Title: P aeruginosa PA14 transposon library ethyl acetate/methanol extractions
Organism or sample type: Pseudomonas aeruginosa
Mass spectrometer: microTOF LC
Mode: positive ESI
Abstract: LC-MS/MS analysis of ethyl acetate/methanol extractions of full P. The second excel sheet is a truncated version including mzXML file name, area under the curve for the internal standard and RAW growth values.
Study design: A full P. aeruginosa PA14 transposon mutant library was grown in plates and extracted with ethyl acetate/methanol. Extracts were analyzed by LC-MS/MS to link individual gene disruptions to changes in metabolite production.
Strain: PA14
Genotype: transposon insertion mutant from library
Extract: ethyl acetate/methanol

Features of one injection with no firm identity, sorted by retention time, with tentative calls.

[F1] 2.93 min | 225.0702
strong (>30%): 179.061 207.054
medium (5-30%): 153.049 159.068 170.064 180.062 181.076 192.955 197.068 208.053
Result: Likely calcium adduct ion: CaC9H15NO3+. This scan alone may not settle the call. Confidence 0.52.

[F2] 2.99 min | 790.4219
strong (>30%): 229.156 233.127 261.125 383.227 790.410 [C41H56N7O9+ precursor]
medium (5-30%): 245.129 [C14H17N2O2+] 286.177 384.234 408.194 530.291
Result: Tentatively CCC(C)C(NC(=O)C1CCCN1C(=O)CNC(=O)C1CCCN1C(=O)C(Cc1ccccc1)NC(=O)C1CCCN1C(=O)C(N)Cc1ccc(O)cc1)C(=O)O or a related isomer (C41H55N7O9, [M+H]+). Confidence 0.69.
Candidates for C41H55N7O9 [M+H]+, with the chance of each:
  CCC(C)C(NC(=O)C1CCCN1C(=O)CNC(=O)C1CCCN1C(=O)C(Cc1ccccc1)NC(=O)C1CCCN1C(=O)C(N)Cc1ccc(O)cc1)C(=O)O (69%)
  other (31%)

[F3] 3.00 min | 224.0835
strong (>30%): 179.061 [C12H7N2+ loss of CH3NO] 207.054 [C13H7N2O+ loss of NH3]
medium (5-30%): 117.933 130.038 152.049 [C11H6N+ loss of C2H4N2O] 178.041 180.066 181.076 [C12H9N2+ loss of HNCO] 194.997 196.082
Result: C13H10N3O+; most likely C13H9N3O as [M+H]+. No structure assigned. Confidence 0.90.
Candidates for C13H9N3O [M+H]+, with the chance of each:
  phenazine-1-carboxamide, NC(=O)c1cccc2nc3ccccc3nc12 (44%)
  other (56%)

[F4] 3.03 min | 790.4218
strong (>30%): 229.156 383.229
medium (5-30%): 120.083 233.128 [C13H17N2O2+] 261.124 [C14H17N2O3+] 262.133 286.177 384.232 530.295 790.420 [C41H56N7O9+ precursor]
Result: Tentatively CCC(C)C(NC(=O)C1CCCN1C(=O)CNC(=O)C1CCCN1C(=O)C(Cc1ccccc1)NC(=O)C1CCCN1C(=O)C(N)Cc1ccc(O)cc1)C(=O)O or a related isomer (C41H55N7O9, [M+H]+). Confidence 0.68.
Candidates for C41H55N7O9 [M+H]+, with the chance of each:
  CCC(C)C(NC(=O)C1CCCN1C(=O)CNC(=O)C1CCCN1C(=O)C(Cc1ccccc1)NC(=O)C1CCCN1C(=O)C(N)Cc1ccc(O)cc1)C(=O)O (68%)
  other (32%)

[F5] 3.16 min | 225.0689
strong (>30%): 179.059 [C12H7N2+ loss of CH2O2]
medium (5-30%): 154.044 159.068 172.977 178.032 180.062 197.073 [C12H9N2O+ loss of CO] 207.056 [C13H7N2O+ loss of H2O]
weak (<5%): 130.038 153.036
Result: [M+H]+ of C13H8N2O2, probably phenazine-1-carboxylic acid, O=C(O)c1cccc2nc3ccccc3nc12. This scan alone may not settle the call. Confidence 0.72.
Candidates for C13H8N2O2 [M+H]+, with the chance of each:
  phenazine-1-carboxylic acid, O=C(O)c1cccc2nc3ccccc3nc12 (72%)
  other (28%)

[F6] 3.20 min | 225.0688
strong (>30%): 179.061 [C12H7N2+ loss of CH2O2] 207.050
medium (5-30%): 120.047 130.045 152.044 153.048 170.059 [C11H8NO+ loss of C2HNO] 171.057 [C10H7N2O+ loss of C3H2O] 178.035 225.066 [C13H9N2O2+ precursor]
Result: [M+H]+ of C13H8N2O2; best candidate, uncertain: phenazine-1-carboxylic acid, O=C(O)c1cccc2nc3ccccc3nc12. This scan alone may not settle the call. Confidence 0.63.
Candidates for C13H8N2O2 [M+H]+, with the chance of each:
  phenazine-1-carboxylic acid, O=C(O)c1cccc2nc3ccccc3nc12 (63%)
  other (37%)

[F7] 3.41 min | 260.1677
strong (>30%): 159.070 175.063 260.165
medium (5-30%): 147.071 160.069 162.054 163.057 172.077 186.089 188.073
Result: Likely calcium adduct ion: CaC15H26N+. Confidence 0.70.

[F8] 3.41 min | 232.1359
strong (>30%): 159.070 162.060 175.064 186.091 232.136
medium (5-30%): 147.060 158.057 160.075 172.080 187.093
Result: Best ion formula, uncertain: C14H18NO2+. This scan alone may not settle the call. Some main peaks are unassigned, so the spectrum may be mixed.
